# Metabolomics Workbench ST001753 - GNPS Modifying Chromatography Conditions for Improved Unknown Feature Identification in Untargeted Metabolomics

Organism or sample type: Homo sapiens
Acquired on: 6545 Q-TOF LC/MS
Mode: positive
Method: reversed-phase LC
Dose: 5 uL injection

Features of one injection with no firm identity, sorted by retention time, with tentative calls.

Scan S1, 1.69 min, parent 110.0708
strong (>30%): 81.9378 68.9827 56.0495 [C3H6N+ (loss of C2H2N2)] 55.0296 [C2H3N2+ (loss of C3H5N)]
medium (5-30%): 93.0563 93.0431 92.0494 83.0596 [C4H7N2+ (loss of HCN)] 82.0403 [C3H4N3+ (loss of C2H4)] 81.9578 66.0178 65.0398 56.0127 55.9344 42.0343 [C2H4N+ (loss of C3H4N2)]
weak (<5%): 93.0321 79.9435 67.0439 53.0141 40.0191 [C2H2N+ (loss of C3H6N2)] 40.0023
ID: Ion formula probably C5H8N3+. This spectrum alone may not be enough to confirm it.
Structure candidates for C5H7N3 [M+H]+, most likely first: 0.09 2-(1H-imidazol-5-yl)ethenamine, NC=Cc1cnc[nH]1 | 0.03 3,4-diaminopyridine, N=c1cc[nH]cc1N | 0.88 not listed

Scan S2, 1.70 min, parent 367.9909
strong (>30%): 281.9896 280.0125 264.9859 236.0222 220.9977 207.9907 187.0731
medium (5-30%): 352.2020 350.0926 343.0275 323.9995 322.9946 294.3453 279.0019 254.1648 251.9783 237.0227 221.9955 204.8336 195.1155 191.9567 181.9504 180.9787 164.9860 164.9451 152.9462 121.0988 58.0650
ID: Precursor loses CO2 to 323.9995, C3H2O3 to 281.9896, C6H8O6 to 191.9567. Low-mass fragments fit 58.0650 C3H8N+.

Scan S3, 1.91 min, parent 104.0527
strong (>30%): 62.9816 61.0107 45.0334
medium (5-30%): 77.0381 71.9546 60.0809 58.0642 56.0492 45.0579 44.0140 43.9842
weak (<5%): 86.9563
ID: Ion formula C4H10NS+; adduct and structure open. Possibly formed in the source. Much of the strong signal is not assigned to this ion.

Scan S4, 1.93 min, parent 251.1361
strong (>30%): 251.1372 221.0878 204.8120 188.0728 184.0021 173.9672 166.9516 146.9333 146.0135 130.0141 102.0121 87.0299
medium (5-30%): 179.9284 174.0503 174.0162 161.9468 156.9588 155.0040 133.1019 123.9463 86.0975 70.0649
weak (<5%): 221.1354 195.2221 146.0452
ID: Low-mass fragments fit 86.0975 C5H12N+, 70.0649 C4H8N+.

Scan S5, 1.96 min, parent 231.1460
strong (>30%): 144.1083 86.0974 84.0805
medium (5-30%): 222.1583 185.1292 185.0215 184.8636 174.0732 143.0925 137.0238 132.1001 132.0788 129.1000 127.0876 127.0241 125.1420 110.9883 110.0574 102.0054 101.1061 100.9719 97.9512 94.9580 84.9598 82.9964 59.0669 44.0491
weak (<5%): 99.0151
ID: Low-mass fragments fit 127.0876 C6H11N2O+, 101.1061 C5H13N2+, 86.0974 C5H12N+, 84.0805 C5H10N+, 44.0491 C2H6N+.

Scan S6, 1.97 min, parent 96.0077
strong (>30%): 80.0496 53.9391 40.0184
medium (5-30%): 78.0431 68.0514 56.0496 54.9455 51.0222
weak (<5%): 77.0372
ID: Low-mass fragments fit 40.0184 C2H2N+.

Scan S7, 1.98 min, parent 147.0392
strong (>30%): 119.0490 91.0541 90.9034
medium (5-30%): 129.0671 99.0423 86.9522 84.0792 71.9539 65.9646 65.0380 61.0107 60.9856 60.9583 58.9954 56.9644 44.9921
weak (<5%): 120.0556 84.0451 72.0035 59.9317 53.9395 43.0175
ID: Low-mass fragments fit 65.0380 C5H5+.

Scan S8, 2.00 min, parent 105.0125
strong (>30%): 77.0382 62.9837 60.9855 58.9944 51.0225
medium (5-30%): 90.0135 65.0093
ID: No confident match or formula.

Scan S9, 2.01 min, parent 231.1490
strong (>30%): 86.0960 [C5H12N+]
medium (5-30%): 212.9953 188.0350 172.1071 149.0771 141.9948 141.0591 100.9308 97.0627 84.0801 [C5H10N+] 73.9700 71.0689 69.0705 [C5H9+] 60.0792 44.0499 [C2H6N+]
weak (<5%): 189.1638 170.8608 158.0195 99.9808 98.9376 43.0536
ID: Ion C14H19N2O+, likely [M+H]+ of C14H18N2O; structure open.

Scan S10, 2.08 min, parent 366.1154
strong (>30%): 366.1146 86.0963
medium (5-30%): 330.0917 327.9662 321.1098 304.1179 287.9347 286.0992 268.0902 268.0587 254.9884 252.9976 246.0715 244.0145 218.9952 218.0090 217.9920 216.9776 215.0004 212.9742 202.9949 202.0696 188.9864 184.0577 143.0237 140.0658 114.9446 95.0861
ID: Precursor loses 2 H2O to 330.0917. Low-mass fragments fit 95.0861 C7H11+, 86.0963 C5H12N+.

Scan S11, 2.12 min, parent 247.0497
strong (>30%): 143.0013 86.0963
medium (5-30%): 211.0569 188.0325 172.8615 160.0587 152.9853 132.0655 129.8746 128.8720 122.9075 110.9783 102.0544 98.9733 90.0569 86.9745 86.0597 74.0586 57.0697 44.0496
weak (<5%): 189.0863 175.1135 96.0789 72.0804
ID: Low-mass fragments fit 132.0655 C5H10NO3+, 102.0544 C4H8NO2+, 86.0597 C4H8NO+, 57.0697 C4H9+, 44.0496 C2H6N+.

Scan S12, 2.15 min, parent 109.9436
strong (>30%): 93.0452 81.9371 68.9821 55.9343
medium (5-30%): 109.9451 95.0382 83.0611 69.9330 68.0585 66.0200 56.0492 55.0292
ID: Reads as inorganic or metal-containing ion.

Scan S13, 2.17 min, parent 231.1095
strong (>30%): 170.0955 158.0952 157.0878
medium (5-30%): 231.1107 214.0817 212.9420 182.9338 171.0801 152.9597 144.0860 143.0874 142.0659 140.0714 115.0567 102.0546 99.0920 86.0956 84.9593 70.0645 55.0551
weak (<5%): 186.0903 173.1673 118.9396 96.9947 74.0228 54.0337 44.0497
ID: Low-mass fragments fit 140.0714 C7H10NO2+, 102.0546 C4H8NO2+, 99.0920 C5H11N2+, 86.0956 C5H12N+, 70.0645 C4H8N+, 55.0551 C4H7+.

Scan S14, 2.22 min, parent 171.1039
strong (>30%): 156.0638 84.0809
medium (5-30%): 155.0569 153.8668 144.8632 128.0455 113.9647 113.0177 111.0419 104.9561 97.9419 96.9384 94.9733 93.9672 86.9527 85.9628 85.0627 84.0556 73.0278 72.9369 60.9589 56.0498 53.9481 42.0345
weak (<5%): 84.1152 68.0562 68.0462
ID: No annotation.

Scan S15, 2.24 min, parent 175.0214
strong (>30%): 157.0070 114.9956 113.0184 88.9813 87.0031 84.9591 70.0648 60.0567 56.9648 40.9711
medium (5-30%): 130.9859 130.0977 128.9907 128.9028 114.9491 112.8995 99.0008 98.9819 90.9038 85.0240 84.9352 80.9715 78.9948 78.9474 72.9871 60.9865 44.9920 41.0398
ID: No confident match or formula.
